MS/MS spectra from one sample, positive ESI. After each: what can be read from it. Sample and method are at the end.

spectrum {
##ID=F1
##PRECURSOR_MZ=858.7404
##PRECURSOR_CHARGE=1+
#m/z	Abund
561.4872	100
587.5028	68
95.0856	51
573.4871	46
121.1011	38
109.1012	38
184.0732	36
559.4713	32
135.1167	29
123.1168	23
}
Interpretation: Fragments with one fitting formula: 121.1011 C9H13+, 109.1012 C8H13+, 95.0856 C7H11+. Observed at 69.8 min.

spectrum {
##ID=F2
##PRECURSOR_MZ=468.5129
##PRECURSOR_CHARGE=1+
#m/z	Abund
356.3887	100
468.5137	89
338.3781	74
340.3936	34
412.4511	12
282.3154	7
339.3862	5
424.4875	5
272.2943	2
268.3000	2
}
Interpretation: Neutral losses: C4H8 to 412.4511. Fragment formulas: 424.4875 C29H62N+, 412.4511 C27H58NO+, 356.3887 C23H50NO+, 340.3936 C23H50N+, 338.3781 C23H48N+, 282.3154 C19H40N+. Ion C31H66NO+, likely [M]+ of C31H66NO; structure open. Confidence 0.84. Observed at 70.3 min.

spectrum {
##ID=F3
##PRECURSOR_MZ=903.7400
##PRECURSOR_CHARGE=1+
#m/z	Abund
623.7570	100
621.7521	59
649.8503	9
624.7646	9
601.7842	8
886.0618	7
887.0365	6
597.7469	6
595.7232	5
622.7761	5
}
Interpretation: The ion is C57H100NaO6+. This scan alone may not settle the call. Observed at 70.3 min.

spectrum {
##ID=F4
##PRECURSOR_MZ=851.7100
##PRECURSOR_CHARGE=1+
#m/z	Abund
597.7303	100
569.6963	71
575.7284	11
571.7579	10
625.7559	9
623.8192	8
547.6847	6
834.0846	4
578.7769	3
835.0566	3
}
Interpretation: The ion is C53H96NaO6+. This scan alone may not settle the call. Observed at 70.0 min.

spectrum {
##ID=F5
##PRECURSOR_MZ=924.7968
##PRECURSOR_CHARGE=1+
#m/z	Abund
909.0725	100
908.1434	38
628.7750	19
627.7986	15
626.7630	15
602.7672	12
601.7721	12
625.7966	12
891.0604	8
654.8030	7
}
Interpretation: Ion formula probably C59H106NO6+. This scan alone may not settle the call. Some main peaks are unassigned, so the spectrum may be mixed. Observed at 70.5 min.

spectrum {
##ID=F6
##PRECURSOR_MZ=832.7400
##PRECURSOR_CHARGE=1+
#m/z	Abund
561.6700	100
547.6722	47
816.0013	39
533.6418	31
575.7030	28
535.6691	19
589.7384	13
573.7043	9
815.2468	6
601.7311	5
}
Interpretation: Ion formula probably C52H98NO6+. This scan alone may not settle the call. Observed at 69.5 min.

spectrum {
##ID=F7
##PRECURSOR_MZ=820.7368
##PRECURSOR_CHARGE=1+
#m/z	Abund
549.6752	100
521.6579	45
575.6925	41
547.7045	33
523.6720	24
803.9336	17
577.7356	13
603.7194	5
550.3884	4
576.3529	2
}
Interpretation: The ion is C51H98NO6+. This scan alone may not settle the call. Observed at 70.0 min.

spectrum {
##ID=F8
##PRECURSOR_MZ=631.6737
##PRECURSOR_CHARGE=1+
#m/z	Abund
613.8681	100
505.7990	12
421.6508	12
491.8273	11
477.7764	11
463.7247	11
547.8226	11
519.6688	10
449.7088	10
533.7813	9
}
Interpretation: Ion formula probably C44H87O+. This ion alone may not settle the call. Observed at 70.6 min.

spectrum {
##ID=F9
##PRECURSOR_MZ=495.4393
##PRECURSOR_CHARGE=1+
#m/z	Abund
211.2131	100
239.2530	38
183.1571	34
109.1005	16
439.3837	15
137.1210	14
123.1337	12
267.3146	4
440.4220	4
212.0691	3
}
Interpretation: The ion is C31H59O4+. This scan alone may not settle the call. Observed at 69.9 min.

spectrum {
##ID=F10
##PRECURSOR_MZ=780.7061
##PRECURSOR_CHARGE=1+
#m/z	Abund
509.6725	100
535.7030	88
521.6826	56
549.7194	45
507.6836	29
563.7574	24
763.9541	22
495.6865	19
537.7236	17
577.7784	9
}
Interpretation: The ion is C48H94NO6+. This scan alone may not settle the call. Observed at 69.3 min.

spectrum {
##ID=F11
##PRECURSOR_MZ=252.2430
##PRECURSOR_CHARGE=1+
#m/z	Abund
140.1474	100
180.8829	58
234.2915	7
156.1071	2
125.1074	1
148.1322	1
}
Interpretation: The ion is C15H30N3+. This scan alone may not settle the call. Some main peaks are unassigned, so the spectrum may be mixed. Observed at 69.4 min.

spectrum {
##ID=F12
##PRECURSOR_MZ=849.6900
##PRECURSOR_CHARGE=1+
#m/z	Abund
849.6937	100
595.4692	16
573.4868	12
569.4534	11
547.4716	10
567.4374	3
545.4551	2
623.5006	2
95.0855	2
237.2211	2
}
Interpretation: Assigned ions: 237.2211 C16H29O+, 95.0855 C7H11+. Ion formula probably C53H94NaO6+. Observed at 69.3 min.

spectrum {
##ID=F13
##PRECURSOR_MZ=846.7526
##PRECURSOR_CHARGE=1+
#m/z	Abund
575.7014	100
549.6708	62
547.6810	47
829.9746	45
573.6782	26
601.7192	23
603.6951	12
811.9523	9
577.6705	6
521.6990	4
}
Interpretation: The ion is C53H100NO6+. This scan alone may not settle the call. Observed at 70.2 min.

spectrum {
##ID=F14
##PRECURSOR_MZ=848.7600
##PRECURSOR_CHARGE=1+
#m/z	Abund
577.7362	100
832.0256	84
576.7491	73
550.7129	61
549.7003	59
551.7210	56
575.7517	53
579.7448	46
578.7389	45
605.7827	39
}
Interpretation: Ion formula probably C53H100NO6+. The selected precursor is its M+2 isotope peak. Observed at 70.3 min.

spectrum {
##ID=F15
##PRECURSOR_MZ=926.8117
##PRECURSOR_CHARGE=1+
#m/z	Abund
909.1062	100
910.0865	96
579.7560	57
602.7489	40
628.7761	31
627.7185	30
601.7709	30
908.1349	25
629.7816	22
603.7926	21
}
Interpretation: Ion formula probably C59H108NO6+. Observed at 70.4 min.

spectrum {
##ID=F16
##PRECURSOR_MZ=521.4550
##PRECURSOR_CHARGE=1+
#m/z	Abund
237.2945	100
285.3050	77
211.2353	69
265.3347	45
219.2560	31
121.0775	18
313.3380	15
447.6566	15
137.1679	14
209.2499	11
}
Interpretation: The ion is C33H61O4+. This scan alone may not settle the call. Observed at 69.9 min.

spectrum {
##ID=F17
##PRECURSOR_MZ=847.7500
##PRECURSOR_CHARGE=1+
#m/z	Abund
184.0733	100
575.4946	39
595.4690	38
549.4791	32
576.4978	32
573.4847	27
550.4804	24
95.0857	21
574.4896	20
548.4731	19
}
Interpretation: Fragments with one fitting formula: 95.0857 C7H11+. Observed at 69.3 min.

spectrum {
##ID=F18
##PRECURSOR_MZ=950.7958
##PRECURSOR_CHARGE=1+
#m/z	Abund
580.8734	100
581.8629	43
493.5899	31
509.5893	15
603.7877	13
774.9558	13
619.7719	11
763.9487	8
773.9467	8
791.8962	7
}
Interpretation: Ion formula probably C57H108NO9+. This scan alone may not settle the call. Some main peaks are unassigned, so the spectrum may be mixed. Observed at 69.6 min.

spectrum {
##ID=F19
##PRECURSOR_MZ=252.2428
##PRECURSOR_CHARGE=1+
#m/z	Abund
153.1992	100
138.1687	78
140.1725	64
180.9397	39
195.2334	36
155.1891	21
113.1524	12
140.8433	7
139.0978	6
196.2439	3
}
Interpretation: The ion is C15H30N3+. This scan alone may not settle the call. Some main peaks are unassigned, so the spectrum may be mixed. Observed at 70.4 min.

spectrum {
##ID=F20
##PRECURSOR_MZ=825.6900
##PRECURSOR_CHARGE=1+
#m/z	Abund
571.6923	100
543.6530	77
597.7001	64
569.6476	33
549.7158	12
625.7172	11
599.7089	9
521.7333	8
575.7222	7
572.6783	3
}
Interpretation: Ion formula probably C51H94NaO6+. This scan alone may not settle the call. Observed at 69.9 min.

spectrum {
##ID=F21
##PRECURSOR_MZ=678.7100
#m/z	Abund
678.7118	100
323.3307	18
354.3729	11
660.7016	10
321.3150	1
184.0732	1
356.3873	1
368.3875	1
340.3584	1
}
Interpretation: Neutral losses: H2O to 660.7016. Peaks explained: 354.3729 C23H48NO+, 323.3307 C22H43O+. Ion formula probably C45H92NO2+. Confidence 0.79. Observed at 69.3 min.

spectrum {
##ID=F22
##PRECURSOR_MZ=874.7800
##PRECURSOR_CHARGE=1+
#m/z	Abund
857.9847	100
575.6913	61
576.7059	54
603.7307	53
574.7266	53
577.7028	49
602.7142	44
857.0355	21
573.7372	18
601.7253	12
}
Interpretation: Ion formula probably C55H104NO6+. This scan alone may not settle the call. Observed at 70.1 min.

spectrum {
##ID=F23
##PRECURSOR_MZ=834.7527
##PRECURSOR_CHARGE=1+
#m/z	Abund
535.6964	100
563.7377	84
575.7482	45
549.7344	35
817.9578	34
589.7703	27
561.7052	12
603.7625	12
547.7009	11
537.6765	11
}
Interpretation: Ion formula probably C52H100NO6+. Observed at 70.3 min.

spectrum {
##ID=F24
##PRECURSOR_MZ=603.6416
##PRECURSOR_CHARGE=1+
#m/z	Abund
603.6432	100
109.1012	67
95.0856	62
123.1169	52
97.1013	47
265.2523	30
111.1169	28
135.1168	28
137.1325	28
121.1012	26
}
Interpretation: Ion formula probably C42H83O+. This scan alone may not settle the call. Confidence 0.70. Observed at 69.5 min.

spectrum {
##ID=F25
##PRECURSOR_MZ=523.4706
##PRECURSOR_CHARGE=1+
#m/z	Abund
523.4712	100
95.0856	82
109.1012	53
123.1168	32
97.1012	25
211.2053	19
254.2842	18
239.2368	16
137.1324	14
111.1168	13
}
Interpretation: Fragment formulas: 123.1168 C9H15+, 109.1012 C8H13+, 97.1012 C7H13+, 95.0856 C7H11+. Ion formula probably C33H63O4+. Observed at 69.8 min.

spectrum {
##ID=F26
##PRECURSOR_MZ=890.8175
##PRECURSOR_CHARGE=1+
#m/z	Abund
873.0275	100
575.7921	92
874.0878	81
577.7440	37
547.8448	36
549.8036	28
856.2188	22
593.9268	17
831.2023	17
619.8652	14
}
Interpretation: Ion formula probably C56H108NO6+. Observed at 70.0 min.

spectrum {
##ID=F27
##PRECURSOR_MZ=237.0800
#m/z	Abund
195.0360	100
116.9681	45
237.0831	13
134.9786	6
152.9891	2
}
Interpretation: Likely calcium adduct ion: CaC8H21O3S+. Confidence 0.93. Observed at 70.2 min.

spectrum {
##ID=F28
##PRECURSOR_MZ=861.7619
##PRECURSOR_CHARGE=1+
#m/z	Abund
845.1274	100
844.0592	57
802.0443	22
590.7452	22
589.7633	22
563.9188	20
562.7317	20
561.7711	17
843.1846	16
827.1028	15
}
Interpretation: Ion formula probably C53H101N2O6+. This ion alone may not settle the call. Observed at 69.8 min.

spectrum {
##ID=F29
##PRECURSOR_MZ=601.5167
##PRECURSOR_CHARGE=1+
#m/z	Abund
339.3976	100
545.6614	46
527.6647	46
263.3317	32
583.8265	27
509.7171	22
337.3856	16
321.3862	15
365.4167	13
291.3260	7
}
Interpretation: Ion formula probably C39H69O4+. This scan alone may not settle the call. Observed at 70.2 min.

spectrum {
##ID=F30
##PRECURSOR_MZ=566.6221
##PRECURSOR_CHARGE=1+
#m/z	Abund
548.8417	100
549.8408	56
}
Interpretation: Reads as inorganic or metal-containing ion. This scan alone may not settle the call. Confidence 0.65. Observed at 69.4 min.

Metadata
Species: Homo sapiens
Mass spectrometer: LTQ Orbitrap Velos
Method: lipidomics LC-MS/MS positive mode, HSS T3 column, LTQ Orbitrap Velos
Material: primary human airway epithelial cells
Time: 24 h
Treatment: mock infection
Title: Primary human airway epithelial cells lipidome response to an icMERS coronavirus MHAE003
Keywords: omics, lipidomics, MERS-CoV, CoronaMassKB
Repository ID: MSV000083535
